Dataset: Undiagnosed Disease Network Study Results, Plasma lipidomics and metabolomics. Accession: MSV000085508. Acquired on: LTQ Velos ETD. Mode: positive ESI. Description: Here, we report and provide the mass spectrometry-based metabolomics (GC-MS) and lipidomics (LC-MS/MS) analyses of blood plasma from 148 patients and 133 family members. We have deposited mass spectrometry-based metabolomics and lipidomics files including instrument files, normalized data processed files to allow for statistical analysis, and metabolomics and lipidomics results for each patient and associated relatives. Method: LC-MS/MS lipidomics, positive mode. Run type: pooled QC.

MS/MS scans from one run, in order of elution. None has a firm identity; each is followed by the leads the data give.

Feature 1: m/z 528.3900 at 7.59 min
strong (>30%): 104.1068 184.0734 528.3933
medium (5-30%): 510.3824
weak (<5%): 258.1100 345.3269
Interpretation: By mass alone: 104.1068 C5H14NO+. Tentative formulas, best first: C28H55N3O4P+, score 0.09.

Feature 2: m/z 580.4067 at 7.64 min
strong (>30%): 104.1066 [C5H14NO+] 184.0734 [C5H15NO4P+] 393.0864 522.3550 [C26H53NO7P+ (C2H6N2 lost)] 525.1789
medium (5-30%): 101.0406 147.1171 [C11H15+] 175.9101 264.7788 304.2182 337.0233 411.5064 419.8351 469.1164 504.3457 [C26H51NO6P+ (C2H8N2O lost)] 567.7770
Interpretation: Ion formula probably C28H59N3O7P+. This scan alone may not settle the call. Confidence 0.71.

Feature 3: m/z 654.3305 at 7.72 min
strong (>30%): 581.2427 [C29H43O8P2+ (C4H11N lost)] 637.3045 [C33H51O8P2+ (NH3 lost)]
medium (5-30%): 393.0844 525.1770
weak (<5%): 90.0968 90.9588 98.1072 109.1132 130.1081 188.0258 306.0689 337.0215 368.8706 375.7874 388.8156 445.5082 543.0272 543.3627 599.3375 636.9977
Interpretation: Ion formula probably C33H54NO8P2+. The call may need more than this one scan. Confidence 0.68.
Candidates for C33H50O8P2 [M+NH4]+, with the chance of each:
  CC(C)(C)c1ccc(OP2(=O)OCC3(CO2)COP(=O)(Oc2ccc(C(C)(C)C)cc2C(C)(C)C)OC3)c(C(C)(C)C)c1: 34%
  none of these: 66%

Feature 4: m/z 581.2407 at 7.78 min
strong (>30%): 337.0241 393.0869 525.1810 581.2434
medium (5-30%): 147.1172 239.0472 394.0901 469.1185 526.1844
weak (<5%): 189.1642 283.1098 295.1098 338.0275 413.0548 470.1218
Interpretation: Neutral losses: C4H8 to 525.1810. By mass alone: 147.1172 C11H15+.

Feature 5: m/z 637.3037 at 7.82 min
strong (>30%): 525.1805 [C25H35O8P2+] 581.2427 [C29H43O8P2+ (C4H8 lost)]
medium (5-30%): 337.0236 [C11H15O8P2+] 393.0865 [C15H23O8P2+] 637.3060 [C33H51O8P2+ precursor]
weak (<5%): 147.1169 239.0469 295.1099 469.1180 [C21H27O8P2+]
Interpretation: Ion formula probably C33H51O8P2+. This ion alone may not settle the call. Confidence 0.69.

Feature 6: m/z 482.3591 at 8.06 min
strong (>30%): 104.1068 [C5H14NO+] 482.3600 [C24H53NO6P+ precursor]
medium (5-30%): 184.0735 [C5H15NO4P+]
weak (<5%): 124.9999 [C2H6O4P+] 464.3500
Interpretation: Probably LPC O-16:0, C24H52NO6P, as [M+H]+. Confidence 0.84.

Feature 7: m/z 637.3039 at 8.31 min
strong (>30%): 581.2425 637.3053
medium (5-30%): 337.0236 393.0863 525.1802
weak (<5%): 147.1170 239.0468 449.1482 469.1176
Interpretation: Neutral losses: C4H8 to 581.2425. Tentative formulas, best first: C28H46N4NaO11+, score 0.35.

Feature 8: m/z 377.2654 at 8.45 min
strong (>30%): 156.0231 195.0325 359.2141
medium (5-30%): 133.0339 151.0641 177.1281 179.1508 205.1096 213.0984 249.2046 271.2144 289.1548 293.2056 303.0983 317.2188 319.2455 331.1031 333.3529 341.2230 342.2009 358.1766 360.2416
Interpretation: Ion formula probably C21H38NaO4+. This ion alone may not settle the call. Much of the strong signal is not assigned to this ion.

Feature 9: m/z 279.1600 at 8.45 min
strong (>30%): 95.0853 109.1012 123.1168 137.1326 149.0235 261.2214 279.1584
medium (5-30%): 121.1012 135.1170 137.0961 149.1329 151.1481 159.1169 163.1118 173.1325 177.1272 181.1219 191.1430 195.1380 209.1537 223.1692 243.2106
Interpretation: By mass alone: 173.1325 C13H17+, 163.1118 C11H15O+, 159.1169 C12H15+, 151.1481 C11H19+, 149.1329 C11H17+, 137.1326 C10H17+, 137.0961 C9H13O+, 135.1170 C10H15+, 123.1168 C9H15+, 121.1012 C9H13+, 109.1012 C8H13+, 95.0853 C7H11+.

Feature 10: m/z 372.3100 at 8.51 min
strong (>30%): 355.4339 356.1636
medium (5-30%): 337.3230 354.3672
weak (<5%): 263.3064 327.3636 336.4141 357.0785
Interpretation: Ion formula probably C21H42NO4+. Much of the strong signal is not assigned to this ion.

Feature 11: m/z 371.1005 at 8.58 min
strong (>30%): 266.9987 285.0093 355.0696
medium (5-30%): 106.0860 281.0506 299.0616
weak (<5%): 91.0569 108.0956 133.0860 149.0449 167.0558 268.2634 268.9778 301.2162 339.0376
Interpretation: Reads as siloxane background ion. This scan alone may not settle the call. Confidence 0.93.

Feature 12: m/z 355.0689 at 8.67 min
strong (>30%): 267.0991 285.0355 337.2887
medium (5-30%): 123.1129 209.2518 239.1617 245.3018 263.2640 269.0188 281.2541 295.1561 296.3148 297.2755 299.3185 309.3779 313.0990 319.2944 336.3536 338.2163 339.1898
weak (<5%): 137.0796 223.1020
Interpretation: Reads as siloxane background ion. This scan alone may not settle the call. Confidence 0.93.

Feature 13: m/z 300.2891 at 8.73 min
strong (>30%): 283.2632 [C18H35O2+ (NH3 lost)] 300.2893 [C18H38NO2+ precursor]
medium (5-30%): 95.0853 [C7H11+] 109.1010 [C8H13+] 239.2370 [C16H31O+ (C2H7NO lost)] 282.2793 [C18H36NO+ (H2O lost)]
weak (<5%): 97.1009 111.1169 123.1169 [C9H15+] 125.1324 137.1326 151.1477 165.1642 221.2264
Interpretation: Likely Palmitoylethanolamide, CCCCCCCCCCCCCCCC(=O)NCCO or a close isomer (C18H37NO2, [M+H]+). Class: Organonitrogen compounds. Confidence 0.74.
Candidates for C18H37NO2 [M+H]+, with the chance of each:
  Palmitoylethanolamide, CCCCCCCCCCCCCCCC(=O)NCCO: 74%
  2-aminoethyl hexadecanoate, CCCCCCCCCCCCCCCC(=O)OCCN: 4%
  none of these: 22%

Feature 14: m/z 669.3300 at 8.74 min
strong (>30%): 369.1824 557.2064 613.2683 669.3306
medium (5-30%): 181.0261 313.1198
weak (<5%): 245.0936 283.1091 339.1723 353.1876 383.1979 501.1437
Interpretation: Neutral losses: C4H8 to 613.2683. Tentative formulas, best first: C34H55O9P2+, score 0.32.

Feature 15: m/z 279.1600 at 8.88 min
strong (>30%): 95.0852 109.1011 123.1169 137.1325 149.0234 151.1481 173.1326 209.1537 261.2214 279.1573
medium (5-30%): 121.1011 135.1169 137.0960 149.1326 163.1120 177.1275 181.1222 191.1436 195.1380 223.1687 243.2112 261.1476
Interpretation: By mass alone: 173.1326 C13H17+, 163.1120 C11H15O+, 151.1481 C11H19+, 149.1326 C11H17+, 137.1325 C10H17+, 137.0960 C9H13O+, 135.1169 C10H15+, 123.1169 C9H15+, 121.1011 C9H13+, 109.1011 C8H13+, 95.0852 C7H11+.

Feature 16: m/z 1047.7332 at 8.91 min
strong (>30%): 104.1069 [C5H14NO+] 184.0736 [C5H15NO4P+] 524.3713 525.3745
medium (5-30%): 185.0771 506.3609 [C26H53NO6P+] 507.3643
weak (<5%): 105.1102 124.9999 258.1105 341.3055 526.3788 538.3860
Interpretation: Composition C52H109N2O14P2+; not identified further. Class: Glycerophospholipids. Confidence 0.99.

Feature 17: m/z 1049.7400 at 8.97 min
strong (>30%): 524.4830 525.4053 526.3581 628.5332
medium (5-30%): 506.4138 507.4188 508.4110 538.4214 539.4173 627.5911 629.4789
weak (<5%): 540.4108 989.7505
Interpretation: Ion formula probably C52H109N2O14P2+. The selected precursor is its M+2 isotope peak.

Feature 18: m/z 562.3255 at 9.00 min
strong (>30%): 104.1068 [C5H14NO+] 503.2528 [C23H45KO7P+ (C3H9N lost)]
medium (5-30%): 562.3250 [C26H54KNO7P+ precursor]
weak (<5%): 162.9554 447.2183 506.2910
Interpretation: A weak lead: LPC 18:0, C26H54NO7P, [M+K]+. Confidence 0.69.

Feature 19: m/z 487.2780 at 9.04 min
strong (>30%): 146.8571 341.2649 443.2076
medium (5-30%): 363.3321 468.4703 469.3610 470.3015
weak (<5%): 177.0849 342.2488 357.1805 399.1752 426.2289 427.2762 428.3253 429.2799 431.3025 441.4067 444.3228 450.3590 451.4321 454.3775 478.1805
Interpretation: Ion formula probably C23H45NaO7P+. This scan alone may not settle the call.

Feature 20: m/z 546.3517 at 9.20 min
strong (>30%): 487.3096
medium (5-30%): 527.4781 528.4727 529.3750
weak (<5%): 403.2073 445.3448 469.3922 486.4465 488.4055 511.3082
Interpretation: Composition C26H54NNaO7P+; not identified further. This scan alone may not settle the call. Much of the strong signal is not assigned to this ion.

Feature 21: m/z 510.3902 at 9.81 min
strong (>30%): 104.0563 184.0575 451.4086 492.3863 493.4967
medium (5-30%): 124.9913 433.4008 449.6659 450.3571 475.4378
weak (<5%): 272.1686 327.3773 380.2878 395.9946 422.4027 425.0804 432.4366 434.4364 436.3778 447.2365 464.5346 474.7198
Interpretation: Composition C26H57NO6P+; not identified further. This scan alone may not settle the call. Much of the strong signal is not assigned to this ion.

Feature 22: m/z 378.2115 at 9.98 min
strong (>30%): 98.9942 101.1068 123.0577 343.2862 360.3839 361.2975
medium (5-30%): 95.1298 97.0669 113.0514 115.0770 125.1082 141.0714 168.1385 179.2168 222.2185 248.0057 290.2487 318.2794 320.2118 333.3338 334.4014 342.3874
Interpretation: Ion formula probably C17H32NO8+. This scan alone may not settle the call. Much of the strong signal is not assigned to this ion.
